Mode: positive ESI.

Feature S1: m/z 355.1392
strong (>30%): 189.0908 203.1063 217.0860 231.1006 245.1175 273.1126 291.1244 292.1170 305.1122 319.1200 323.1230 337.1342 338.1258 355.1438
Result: Formula: undetermined. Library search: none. RT 227 s.

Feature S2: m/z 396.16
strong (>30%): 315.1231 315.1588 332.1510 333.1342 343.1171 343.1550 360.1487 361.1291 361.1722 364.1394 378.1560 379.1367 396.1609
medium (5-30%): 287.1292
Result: Reads as metal adduct ion. RT 258 s.

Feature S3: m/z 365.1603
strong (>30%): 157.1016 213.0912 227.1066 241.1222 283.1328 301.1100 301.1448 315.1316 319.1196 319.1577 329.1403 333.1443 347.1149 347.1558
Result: By mass alone: 157.1016 C12H13+. Formula: undetermined. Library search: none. RT 261 s.

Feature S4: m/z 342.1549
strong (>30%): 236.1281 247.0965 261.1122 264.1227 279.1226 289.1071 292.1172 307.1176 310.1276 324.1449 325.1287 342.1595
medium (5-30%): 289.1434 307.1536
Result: Formula: undetermined. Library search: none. RT 263 s.

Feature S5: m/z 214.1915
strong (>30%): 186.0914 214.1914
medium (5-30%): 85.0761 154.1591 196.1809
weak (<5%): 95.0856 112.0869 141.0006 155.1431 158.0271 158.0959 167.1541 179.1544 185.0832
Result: By mass alone: 167.1541 C10H19N2+, 154.1591 C10H20N+, 95.0856 C7H11+, 85.0761 C4H9N2+. Formula: undetermined. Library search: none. RT 315 s.

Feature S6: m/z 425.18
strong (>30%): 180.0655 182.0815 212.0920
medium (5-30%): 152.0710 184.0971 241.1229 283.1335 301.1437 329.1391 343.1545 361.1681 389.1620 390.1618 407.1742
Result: By mass alone: 152.0710 C8H10NO2+. Formula: undetermined. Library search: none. RT 332 s.

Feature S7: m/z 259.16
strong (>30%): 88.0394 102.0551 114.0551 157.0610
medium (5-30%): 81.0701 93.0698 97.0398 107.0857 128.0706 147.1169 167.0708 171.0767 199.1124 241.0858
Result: By mass alone: 97.0398 C4H5N2O+. Formula: undetermined. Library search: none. RT 375 s.

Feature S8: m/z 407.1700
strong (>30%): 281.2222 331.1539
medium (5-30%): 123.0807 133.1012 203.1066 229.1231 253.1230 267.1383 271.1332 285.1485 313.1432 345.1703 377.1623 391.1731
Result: By mass alone: 133.1012 C10H13+, 123.0807 C8H11O+. Formula: undetermined. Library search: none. RT 423 s.

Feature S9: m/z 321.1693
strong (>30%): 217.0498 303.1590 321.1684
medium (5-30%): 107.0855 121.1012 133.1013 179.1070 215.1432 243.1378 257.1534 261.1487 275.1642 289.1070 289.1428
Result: By mass alone: 133.1013 C10H13+, 121.1012 C9H13+, 107.0855 C8H11+. Formula: undetermined. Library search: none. RT 457 s.

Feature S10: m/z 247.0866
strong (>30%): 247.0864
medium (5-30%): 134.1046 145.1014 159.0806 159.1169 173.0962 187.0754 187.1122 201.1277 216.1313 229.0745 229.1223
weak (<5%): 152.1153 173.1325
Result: By mass alone: 159.1169 C12H15+, 145.1014 C11H13+. Formula: undetermined. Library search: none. RT 476 s.

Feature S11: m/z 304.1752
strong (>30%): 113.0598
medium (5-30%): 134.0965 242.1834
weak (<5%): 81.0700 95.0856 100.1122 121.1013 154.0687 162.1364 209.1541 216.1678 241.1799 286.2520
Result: By mass alone: 113.0598 C6H9O2+. Formula: undetermined. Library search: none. RT 520 s.

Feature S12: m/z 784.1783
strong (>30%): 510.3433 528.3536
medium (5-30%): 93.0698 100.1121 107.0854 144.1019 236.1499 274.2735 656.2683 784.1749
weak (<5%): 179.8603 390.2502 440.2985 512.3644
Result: By mass alone: 144.1019 C7H14NO2+, 107.0854 C8H11+, 100.1121 C6H14N+, 93.0698 C7H9+. Formula: undetermined. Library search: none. RT 523 s.

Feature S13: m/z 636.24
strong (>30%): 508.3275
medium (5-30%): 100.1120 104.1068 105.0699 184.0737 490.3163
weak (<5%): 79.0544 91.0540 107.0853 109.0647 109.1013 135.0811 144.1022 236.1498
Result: By mass alone: 105.0699 C8H9+, 104.1068 C5H14NO+, 100.1120 C6H14N+. Formula: undetermined. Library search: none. RT 532 s.

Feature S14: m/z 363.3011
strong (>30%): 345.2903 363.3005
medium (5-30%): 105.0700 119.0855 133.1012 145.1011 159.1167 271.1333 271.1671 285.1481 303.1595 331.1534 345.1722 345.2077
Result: By mass alone: 159.1167 C12H15+, 145.1011 C11H13+, 133.1012 C10H13+, 119.0855 C9H11+, 105.0700 C8H9+. Formula: undetermined. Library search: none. RT 542 s.

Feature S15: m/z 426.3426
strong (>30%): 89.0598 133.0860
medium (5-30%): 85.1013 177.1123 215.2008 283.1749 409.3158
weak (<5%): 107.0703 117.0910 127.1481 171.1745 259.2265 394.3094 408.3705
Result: By mass alone: 133.0860 C6H13O3+, 89.0598 C4H9O2+, 85.1013 C6H13+. Commonly read as 133.0860 (polyethylene glycol unit), 89.0598 (polyethylene glycol unit), though other structures fit. Formula: undetermined. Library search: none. RT 601 s.

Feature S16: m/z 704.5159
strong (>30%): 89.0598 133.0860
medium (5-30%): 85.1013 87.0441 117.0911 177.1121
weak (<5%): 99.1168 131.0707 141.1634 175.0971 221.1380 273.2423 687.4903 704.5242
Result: By mass alone: 133.0860 C6H13O3+, 117.0911 C6H13O2+, 89.0598 C4H9O2+, 87.0441 C4H7O2+, 85.1013 C6H13+. Commonly read as 133.0860 (polyethylene glycol unit), 89.0598 (polyethylene glycol unit), though other structures fit. Formula: undetermined. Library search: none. RT 615 s.

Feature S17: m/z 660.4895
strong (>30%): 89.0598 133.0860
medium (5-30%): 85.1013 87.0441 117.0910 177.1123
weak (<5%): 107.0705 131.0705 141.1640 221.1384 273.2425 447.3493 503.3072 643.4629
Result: By mass alone: 133.0860 C6H13O3+, 117.0910 C6H13O2+, 89.0598 C4H9O2+, 87.0441 C4H7O2+, 85.1013 C6H13+. Commonly read as 133.0860 (polyethylene glycol unit), 89.0598 (polyethylene glycol unit), though other structures fit. Formula: undetermined. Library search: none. RT 616 s.

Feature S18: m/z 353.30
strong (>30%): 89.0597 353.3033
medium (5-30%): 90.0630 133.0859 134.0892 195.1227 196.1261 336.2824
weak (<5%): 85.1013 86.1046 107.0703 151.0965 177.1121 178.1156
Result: By mass alone: 151.0965 C6H15O4+, 133.0859 C6H13O3+, 107.0703 C4H11O3+, 89.0597 C4H9O2+, 85.1013 C6H13+. Commonly read as 133.0859 (polyethylene glycol unit), 89.0597 (polyethylene glycol unit), though other structures fit. Formula: undetermined. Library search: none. RT 620 s.

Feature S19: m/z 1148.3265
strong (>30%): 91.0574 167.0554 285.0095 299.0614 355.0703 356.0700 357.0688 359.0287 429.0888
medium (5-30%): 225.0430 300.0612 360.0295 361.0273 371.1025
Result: Reads as siloxane background ion. RT 685 s.

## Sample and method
Source given for the study: environmental samples
Mass spectrometer: Q Exactive
This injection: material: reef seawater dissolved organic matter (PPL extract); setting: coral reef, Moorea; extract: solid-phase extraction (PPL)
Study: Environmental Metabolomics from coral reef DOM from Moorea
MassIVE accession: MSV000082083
